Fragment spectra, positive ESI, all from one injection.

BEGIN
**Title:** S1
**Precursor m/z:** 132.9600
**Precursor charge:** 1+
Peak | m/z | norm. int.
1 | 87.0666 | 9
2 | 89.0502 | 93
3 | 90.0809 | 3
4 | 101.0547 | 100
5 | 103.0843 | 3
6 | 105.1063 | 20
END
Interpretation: Likely inorganic or metal-containing ion. This scan alone may not settle the call. Observed at 11.7 min.

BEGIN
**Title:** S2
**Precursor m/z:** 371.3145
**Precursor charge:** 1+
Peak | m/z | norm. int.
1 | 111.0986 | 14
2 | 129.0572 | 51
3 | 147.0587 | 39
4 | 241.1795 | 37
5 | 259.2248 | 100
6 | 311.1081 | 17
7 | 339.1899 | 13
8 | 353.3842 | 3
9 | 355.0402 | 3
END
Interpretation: Best ion formula, uncertain: C22H43O4+. This scan alone may not settle the call. Observed at 11.7 min.
Fragment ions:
  259.2248: C15H31O3+
  241.1795: C14H25O3+

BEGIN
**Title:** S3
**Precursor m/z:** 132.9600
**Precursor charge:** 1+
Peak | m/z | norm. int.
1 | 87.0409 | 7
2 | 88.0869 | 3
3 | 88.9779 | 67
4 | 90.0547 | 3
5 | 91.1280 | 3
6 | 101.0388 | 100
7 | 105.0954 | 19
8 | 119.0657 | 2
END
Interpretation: Likely inorganic or metal-containing ion. This scan alone may not settle the call. Observed at 11.7 min.

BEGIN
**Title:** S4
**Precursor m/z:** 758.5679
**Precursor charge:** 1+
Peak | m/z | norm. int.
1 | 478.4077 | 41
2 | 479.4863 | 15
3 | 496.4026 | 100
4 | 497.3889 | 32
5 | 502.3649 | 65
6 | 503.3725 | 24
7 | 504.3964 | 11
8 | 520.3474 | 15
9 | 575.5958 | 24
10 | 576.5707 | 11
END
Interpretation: Best ion formula, uncertain: C42H81NO8P+. This scan alone may not settle the call. Observed at 11.7 min.
Fragment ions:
  576.5707: C38H74NO2+
  502.3649: C27H53NO5P+
  496.4026: C29H54NO5+
  479.4863: C32H63O2+

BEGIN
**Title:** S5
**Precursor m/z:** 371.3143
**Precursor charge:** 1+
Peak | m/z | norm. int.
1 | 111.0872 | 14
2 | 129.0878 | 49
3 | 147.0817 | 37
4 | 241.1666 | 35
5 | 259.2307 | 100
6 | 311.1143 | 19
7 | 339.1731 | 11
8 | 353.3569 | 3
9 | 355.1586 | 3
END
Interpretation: Best ion formula, uncertain: C22H43O4+. This scan alone may not settle the call. Much of the strong signal is not assigned to this ion. Observed at 11.7 min.

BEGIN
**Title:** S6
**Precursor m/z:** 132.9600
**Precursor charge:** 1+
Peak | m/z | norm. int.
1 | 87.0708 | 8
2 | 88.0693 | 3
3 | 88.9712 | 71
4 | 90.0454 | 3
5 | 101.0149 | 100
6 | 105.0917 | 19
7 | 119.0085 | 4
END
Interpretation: Likely inorganic or metal-containing ion. This scan alone may not settle the call. Observed at 11.8 min.

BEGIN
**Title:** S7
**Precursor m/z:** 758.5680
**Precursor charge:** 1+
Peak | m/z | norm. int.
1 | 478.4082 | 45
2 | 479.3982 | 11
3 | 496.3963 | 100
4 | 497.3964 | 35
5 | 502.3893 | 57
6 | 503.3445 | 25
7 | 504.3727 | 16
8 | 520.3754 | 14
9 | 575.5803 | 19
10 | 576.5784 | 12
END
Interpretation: Best ion formula, uncertain: C42H81NO8P+. This scan alone may not settle the call. Observed at 11.8 min.
Fragment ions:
  575.5803: C39H75O2+
  520.3754: C27H55NO6P+
  497.3964: C26H58O6P+

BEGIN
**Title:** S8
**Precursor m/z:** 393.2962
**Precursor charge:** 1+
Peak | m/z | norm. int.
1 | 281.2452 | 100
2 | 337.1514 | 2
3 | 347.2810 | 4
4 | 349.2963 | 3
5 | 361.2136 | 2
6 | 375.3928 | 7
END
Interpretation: Best ion formula, uncertain: C22H42NaO4+. Another ion of the same compound would help confirm this. Observed at 11.8 min.

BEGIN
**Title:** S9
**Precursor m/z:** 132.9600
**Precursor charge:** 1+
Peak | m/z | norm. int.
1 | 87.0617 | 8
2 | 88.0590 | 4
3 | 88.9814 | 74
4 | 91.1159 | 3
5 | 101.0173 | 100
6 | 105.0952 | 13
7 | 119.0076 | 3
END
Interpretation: Likely inorganic or metal-containing ion. This scan alone may not settle the call. Observed at 11.8 min.

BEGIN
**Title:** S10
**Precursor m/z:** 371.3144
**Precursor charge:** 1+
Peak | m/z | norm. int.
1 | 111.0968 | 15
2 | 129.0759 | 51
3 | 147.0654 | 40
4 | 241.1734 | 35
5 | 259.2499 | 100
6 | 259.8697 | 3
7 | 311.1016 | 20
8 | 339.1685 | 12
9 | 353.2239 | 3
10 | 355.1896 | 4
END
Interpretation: Best ion formula, uncertain: C22H43O4+. This scan alone may not settle the call. Much of the strong signal is not assigned to this ion. Observed at 11.8 min.

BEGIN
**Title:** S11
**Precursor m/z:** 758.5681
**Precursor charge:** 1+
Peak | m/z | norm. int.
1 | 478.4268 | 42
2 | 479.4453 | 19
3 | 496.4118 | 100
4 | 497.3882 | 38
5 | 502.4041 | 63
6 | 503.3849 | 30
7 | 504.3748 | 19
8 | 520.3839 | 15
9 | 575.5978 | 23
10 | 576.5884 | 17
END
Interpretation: Best ion formula, uncertain: C42H81NO8P+. This scan alone may not settle the call. Observed at 11.8 min.
Fragment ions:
  503.3849: C28H56O5P+
  502.4041: C28H57NO4P+
  496.4118: C26H59NO5P+
  479.4453: C31H59O3+
  478.4268: C30H56NO3+

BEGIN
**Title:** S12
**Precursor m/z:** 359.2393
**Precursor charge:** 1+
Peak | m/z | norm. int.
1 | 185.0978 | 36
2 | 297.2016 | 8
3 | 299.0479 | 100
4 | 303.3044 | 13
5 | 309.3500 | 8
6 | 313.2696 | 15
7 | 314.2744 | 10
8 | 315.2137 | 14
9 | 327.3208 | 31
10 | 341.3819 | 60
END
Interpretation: Likely siloxane background ion. This scan alone may not settle the call. Observed at 11.8 min.

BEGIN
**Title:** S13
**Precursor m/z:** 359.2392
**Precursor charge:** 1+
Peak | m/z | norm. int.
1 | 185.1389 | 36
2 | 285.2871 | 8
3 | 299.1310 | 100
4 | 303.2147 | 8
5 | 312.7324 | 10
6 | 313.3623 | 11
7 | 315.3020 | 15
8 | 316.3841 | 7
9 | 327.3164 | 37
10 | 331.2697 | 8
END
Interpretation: Likely siloxane background ion. This scan alone may not settle the call. Observed at 11.8 min.

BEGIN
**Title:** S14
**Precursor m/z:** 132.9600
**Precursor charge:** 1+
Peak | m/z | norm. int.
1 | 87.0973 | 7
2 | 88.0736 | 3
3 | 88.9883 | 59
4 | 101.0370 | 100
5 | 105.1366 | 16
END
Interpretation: Likely inorganic or metal-containing ion. This scan alone may not settle the call. Observed at 11.8 min.

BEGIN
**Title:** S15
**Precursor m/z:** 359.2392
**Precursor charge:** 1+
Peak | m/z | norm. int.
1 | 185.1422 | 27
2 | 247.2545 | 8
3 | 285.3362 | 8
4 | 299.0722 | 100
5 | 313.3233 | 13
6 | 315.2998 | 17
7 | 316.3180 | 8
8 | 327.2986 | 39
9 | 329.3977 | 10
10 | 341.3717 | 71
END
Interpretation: Likely siloxane background ion. This scan alone may not settle the call. Observed at 11.8 min.

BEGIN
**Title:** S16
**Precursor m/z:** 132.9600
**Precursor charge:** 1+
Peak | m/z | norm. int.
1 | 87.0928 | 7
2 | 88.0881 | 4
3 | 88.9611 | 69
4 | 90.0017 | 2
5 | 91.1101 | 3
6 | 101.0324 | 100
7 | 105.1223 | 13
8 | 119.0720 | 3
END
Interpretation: Likely inorganic or metal-containing ion. This scan alone may not settle the call. Observed at 11.8 min.

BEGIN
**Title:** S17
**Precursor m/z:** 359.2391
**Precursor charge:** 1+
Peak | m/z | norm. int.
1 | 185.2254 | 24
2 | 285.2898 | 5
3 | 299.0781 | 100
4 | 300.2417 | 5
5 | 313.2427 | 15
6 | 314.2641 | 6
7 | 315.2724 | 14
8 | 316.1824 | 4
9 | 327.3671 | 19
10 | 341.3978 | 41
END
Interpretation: Likely siloxane background ion. This scan alone may not settle the call. Observed at 11.8 min.

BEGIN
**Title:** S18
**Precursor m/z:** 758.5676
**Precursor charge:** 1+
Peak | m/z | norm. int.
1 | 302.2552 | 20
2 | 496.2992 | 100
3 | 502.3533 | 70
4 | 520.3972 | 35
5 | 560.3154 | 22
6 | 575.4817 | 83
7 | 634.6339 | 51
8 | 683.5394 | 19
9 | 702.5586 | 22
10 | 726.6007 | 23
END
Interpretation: Best ion formula, uncertain: C42H81NO8P+. This scan alone may not settle the call. Observed at 11.8 min.
Fragment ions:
  683.5394: C40H76O6P+ (C2H5NO2 lost)
  520.3972: C31H54NO5+
  502.3533: C23H53NO8P+
  496.2992: C23H47NO8P+

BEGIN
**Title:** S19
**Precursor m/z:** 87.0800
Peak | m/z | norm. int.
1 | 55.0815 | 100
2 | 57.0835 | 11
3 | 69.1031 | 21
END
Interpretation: Ion formula C5H11O+; adduct and structure open. This scan alone may not settle the call. Much of the strong signal is not assigned to this ion. Observed at 11.8 min.

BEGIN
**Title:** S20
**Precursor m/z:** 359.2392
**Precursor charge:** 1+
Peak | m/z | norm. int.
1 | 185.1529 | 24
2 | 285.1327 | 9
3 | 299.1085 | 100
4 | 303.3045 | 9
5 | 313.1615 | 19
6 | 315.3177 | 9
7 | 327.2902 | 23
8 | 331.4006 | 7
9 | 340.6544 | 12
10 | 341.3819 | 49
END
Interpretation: Likely siloxane background ion. This scan alone may not settle the call. Observed at 11.8 min.

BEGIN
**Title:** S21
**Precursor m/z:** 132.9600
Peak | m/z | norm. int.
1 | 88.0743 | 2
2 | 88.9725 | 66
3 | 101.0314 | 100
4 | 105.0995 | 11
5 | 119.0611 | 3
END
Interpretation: Likely inorganic or metal-containing ion. This scan alone may not settle the call. Observed at 11.8 min.

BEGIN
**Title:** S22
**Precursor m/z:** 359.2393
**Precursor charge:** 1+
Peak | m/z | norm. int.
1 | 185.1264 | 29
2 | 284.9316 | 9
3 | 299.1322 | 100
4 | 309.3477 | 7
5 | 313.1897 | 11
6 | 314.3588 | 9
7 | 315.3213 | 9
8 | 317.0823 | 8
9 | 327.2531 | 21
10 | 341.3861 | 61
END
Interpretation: Likely siloxane background ion. This scan alone may not settle the call. Observed at 11.9 min.

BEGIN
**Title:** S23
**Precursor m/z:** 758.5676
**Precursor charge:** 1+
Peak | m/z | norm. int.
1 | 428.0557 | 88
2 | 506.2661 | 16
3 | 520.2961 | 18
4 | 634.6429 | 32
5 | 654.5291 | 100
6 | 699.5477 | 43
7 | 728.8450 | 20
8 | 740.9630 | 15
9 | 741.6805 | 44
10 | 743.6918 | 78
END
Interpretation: Best ion formula, uncertain: C42H81NO8P+. This scan alone may not settle the call. Observed at 11.9 min.

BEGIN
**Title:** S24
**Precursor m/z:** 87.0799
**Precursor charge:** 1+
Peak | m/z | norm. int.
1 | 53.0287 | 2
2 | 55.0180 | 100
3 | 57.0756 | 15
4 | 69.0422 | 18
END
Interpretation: Best ion formula, uncertain: C5H11O+. This scan alone may not settle the call. Much of the strong signal is not assigned to this ion. Observed at 11.9 min.

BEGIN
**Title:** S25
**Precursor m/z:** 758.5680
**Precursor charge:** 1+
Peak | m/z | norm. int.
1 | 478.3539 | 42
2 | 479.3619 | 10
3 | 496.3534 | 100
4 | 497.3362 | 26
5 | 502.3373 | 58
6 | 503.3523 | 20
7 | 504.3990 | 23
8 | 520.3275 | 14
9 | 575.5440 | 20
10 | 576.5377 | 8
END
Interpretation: Best ion formula, uncertain: C42H81NO8P+. This scan alone may not settle the call. Observed at 11.9 min.
Fragment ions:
  576.5377: C37H70NO3+
  575.5440: C38H71O3+
  503.3523: C27H52O6P+
  497.3362: C28H50O5P+
  496.3534: C28H51NO4P+
  478.3539: C28H48NO5+

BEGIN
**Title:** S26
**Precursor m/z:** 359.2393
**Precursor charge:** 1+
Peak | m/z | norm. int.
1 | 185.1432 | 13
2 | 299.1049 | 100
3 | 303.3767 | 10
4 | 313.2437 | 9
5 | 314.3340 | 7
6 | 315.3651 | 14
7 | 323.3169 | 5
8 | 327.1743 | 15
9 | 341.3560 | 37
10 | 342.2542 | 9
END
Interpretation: Likely siloxane background ion. This scan alone may not settle the call. Observed at 11.9 min.

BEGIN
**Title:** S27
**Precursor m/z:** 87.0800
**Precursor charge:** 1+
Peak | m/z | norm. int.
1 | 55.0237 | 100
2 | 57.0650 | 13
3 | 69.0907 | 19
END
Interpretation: Best ion formula, uncertain: C5H11O+. This scan alone may not settle the call. Much of the strong signal is not assigned to this ion. Observed at 11.9 min.

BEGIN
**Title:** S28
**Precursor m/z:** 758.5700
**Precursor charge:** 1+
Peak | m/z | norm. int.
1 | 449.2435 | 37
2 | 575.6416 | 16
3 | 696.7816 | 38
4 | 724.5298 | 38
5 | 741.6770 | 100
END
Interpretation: Best ion formula, uncertain: C42H81NO8P+. This scan alone may not settle the call. Observed at 11.9 min.

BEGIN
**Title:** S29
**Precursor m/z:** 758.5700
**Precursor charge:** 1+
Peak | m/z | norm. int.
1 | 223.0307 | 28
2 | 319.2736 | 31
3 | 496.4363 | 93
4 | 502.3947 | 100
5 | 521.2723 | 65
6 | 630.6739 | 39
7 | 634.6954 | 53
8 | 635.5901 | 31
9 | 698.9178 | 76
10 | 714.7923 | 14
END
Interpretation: Best ion formula, uncertain: C42H81NO8P+. This scan alone may not settle the call. Observed at 11.9 min.

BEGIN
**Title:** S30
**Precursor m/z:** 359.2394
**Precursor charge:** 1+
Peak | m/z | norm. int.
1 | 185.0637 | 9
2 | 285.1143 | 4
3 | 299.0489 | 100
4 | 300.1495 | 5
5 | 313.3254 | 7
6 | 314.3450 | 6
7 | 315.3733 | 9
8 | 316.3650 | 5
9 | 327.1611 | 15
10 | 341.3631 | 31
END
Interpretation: Likely siloxane background ion. This scan alone may not settle the call. Observed at 11.9 min.

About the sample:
Mass spectrometer: LTQ Orbitrap Velos (Thermo Scientific)
Study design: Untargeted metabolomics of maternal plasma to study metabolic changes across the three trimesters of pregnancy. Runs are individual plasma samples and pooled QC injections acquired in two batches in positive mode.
Run type: pooled QC
Dataset: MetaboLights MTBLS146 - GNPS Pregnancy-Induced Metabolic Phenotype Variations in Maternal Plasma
